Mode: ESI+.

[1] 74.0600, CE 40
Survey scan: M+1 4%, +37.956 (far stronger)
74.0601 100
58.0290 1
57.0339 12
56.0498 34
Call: Ion C3H8NO+, likely [M+H]+ of C3H7NO; structure open. Observed at 943 s.
Chance of each structure for C3H7NO [M+H]+: Aminoacetone, CC(=O)CN 27% | Acetone oxime, CC(C)=NO 6% | N-Methylacetamide, CNC(C)=O 3% | 3-Aminopropanal, NCCC=O 3% | none of these 61%

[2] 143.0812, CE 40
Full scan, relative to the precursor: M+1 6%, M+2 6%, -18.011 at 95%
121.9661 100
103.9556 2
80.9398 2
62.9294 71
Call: Tentative composition C6H11N2O2+. Some main peaks are unassigned, so the spectrum may be mixed. Observed at 943 s.

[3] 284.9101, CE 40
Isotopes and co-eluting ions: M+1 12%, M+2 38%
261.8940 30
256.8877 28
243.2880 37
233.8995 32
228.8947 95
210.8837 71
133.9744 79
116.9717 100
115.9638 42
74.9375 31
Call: Reads as inorganic or metal-containing ion. Observed at 944 s.

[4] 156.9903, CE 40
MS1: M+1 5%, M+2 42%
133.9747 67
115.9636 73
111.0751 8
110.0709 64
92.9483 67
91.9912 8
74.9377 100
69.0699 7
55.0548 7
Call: Reads as inorganic or metal-containing ion. Observed at 944 s.

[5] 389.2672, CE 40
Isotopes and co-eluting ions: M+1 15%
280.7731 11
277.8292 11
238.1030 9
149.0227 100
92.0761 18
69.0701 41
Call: Tentative composition C24H37O4+. A better scan would help confirm this. Observed at 946 s.
Chance of each structure for C24H36O4 [M+H]+: 2-[(E)-hexadec-4-enoxy]carbonylbenzoic acid, CCCCCCCCCCCC=CCCCOC(=O)c1ccccc1C(=O)O 19% | 2-[(E)-hexadec-12-enoxy]carbonylbenzoic acid, CCCC=CCCCCCCCCCCCOC(=O)c1ccccc1C(=O)O 6% | 2-[(E)-hexadec-14-enoxy]carbonylbenzoic acid, CC=CCCCCCCCCCCCCCOC(=O)c1ccccc1C(=O)O 5% | 2-[(E)-hexadec-10-enoxy]carbonylbenzoic acid, CCCCCC=CCCCCCCCCCOC(=O)c1ccccc1C(=O)O 5% | 2-[(E)-hexadec-6-enoxy]carbonylbenzoic acid, CCCCCCCCCC=CCCCCCOC(=O)c1ccccc1C(=O)O 4% | none of these 61%

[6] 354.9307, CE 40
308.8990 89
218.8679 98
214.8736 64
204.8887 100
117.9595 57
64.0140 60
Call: Reads as inorganic or metal-containing ion. Observed at 947 s.

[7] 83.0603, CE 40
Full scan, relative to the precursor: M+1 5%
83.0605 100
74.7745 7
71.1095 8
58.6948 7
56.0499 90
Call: Ion C4H7N2+, likely [M+H]+ of C4H6N2; structure open. A better scan would help confirm this. Observed at 947 s.
Chance of each structure for C4H6N2 [M+H]+: Fomepizole, Cc1cn[nH]c1 37% | 1-Methylimidazole, Cn1ccnc1 9% | 4-methylimidazole, Cc1cnc[nH]1 6% | none of these 48%

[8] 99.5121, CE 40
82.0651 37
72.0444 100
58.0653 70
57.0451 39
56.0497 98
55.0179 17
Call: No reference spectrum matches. No confident formula. Observed at 949 s.

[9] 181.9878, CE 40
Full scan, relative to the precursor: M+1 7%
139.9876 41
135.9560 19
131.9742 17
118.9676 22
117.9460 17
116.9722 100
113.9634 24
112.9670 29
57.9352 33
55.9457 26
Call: Reads as inorganic or metal-containing ion. Observed at 949 s.

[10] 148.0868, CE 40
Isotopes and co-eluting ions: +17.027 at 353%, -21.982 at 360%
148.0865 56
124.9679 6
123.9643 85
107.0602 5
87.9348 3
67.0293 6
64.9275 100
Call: Reads as inorganic or metal-containing ion. A better scan would help confirm this. Observed at 950 s.

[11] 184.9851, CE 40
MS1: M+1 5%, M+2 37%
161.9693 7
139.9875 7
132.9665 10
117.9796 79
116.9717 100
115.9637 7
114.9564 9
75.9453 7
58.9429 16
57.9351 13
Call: Reads as inorganic or metal-containing ion. Observed at 950 s.

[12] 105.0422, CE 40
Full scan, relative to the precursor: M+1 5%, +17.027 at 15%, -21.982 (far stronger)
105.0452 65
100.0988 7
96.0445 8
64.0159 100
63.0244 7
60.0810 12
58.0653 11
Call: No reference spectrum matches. No confident formula. Observed at 953 s.

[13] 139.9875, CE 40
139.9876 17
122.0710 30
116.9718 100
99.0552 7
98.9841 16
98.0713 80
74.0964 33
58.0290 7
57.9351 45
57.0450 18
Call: Probably not a sample metabolite as such: nickel adduct ion, NiC4H6N2+. Observed at 954 s.

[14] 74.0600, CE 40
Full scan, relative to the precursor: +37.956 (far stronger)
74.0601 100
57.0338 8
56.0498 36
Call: Tentatively Aminoacetone, CC(=O)CN (C3H7NO, [M+H]+). Observed at 954 s.
Chance of each structure for C3H7NO [M+H]+: Aminoacetone, CC(=O)CN 52% | none of these 48%

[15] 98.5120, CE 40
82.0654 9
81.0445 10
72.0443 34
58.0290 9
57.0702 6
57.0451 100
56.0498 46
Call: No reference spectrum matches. No confident formula. The spectrum may be mixed. Observed at 954 s.

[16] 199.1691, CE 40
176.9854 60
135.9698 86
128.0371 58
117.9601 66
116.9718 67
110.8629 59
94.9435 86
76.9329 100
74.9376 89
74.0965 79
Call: Composition C12H23O2+; not identified further. A better scan would help confirm this. Some main peaks are unassigned, so the spectrum may be mixed. Observed at 956 s.

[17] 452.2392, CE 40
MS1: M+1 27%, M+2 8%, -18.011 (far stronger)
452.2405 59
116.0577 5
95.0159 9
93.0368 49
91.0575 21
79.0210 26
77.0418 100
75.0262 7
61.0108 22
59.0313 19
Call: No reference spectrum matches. Ranked ion formulas (unconfirmed): C23H38N3O2S2+, score 0.29. Observed at 957 s.

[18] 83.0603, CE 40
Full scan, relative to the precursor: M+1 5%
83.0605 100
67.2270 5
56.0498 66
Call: Ion C4H7N2+, likely [M+H]+ of C4H6N2; structure open. A better scan would help confirm this. Observed at 958 s.
Chance of each structure for C4H6N2 [M+H]+: Fomepizole, Cc1cn[nH]c1 19% | 1-Methylimidazole, Cn1ccnc1 4% | none of these 77%

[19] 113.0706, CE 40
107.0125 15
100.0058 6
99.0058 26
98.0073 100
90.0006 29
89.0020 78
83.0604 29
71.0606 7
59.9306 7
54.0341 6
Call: Tentative composition C5H9N2O+. The call may need more than this one scan. Some main peaks are unassigned, so the spectrum may be mixed. The spectrum may be mixed. Observed at 959 s.

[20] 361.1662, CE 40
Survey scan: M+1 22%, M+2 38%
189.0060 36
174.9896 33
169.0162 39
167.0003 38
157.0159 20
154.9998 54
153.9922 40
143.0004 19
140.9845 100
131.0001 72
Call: Probably not a sample metabolite as such: nickel adduct ion, NiC17H34NOCl+. Observed at 959 s.

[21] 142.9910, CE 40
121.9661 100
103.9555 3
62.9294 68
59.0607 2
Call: Reads as inorganic or metal-containing ion. The spectrum may be mixed. Observed at 961 s.

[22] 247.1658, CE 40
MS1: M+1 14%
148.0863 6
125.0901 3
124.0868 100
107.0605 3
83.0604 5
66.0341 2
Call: Tentative composition C12H19N6+. Observed at 962 s.

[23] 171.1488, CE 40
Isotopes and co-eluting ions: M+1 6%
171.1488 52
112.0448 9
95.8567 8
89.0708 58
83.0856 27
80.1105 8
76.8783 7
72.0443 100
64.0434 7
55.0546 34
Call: Ion C9H19N2O+, likely [M+H]+ of C9H18N2O; structure open. Observed at 962 s.
Chance of each structure for C9H18N2O [M+H]+: 3-Cyclohexyl-1,1-dimethylurea, CN(C)C(=O)NC1CCCCC1 27% | none of these 73%

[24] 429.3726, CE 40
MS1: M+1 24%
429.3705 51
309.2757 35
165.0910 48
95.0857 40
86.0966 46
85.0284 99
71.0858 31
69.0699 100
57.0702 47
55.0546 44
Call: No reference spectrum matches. No confident formula. Observed at 963 s.

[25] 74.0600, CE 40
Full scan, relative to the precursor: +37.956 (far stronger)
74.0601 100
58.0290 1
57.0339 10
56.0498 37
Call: Ion C3H8NO+, likely [M+H]+ of C3H7NO; structure open. Observed at 965 s.
Chance of each structure for C3H7NO [M+H]+: Aminoacetone, CC(=O)CN 27% | Acetone oxime, CC(C)=NO 6% | N-Methylacetamide, CNC(C)=O 3% | 3-Aminopropanal, NCCC=O 3% | none of these 61%

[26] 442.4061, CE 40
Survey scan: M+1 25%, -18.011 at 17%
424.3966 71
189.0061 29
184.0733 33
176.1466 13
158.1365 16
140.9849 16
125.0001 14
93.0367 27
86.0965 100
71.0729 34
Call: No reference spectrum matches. Ranked ion formulas (unconfirmed): C27H56NOS+, score 0.10. Losses from the precursor: H2O to 424.3966. Observed at 965 s.

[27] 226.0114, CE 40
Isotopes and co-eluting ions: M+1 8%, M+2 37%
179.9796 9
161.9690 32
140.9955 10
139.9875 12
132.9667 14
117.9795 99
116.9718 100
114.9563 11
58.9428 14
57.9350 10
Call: Reads as inorganic or metal-containing ion. Observed at 966 s.

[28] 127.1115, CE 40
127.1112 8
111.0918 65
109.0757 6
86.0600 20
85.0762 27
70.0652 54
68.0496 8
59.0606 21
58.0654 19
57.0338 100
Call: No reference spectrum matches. No confident formula. Observed at 968 s.

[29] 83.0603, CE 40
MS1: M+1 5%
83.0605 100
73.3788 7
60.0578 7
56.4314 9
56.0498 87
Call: Composition C4H7N2+; not identified further. Observed at 968 s.
Chance of each structure for C4H6N2 [M+H]+: Fomepizole, Cc1cn[nH]c1 11% | 1-Methylimidazole, Cn1ccnc1 6% | none of these 83%

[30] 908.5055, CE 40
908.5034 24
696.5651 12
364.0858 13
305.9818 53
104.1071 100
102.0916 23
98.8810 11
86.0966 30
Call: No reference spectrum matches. No confident formula. Observed at 969 s.

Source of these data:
Organism or sample type: Canis lupus familiaris
MS platform: Thermo Q Exactive Orbitrap
Material: serum
Sample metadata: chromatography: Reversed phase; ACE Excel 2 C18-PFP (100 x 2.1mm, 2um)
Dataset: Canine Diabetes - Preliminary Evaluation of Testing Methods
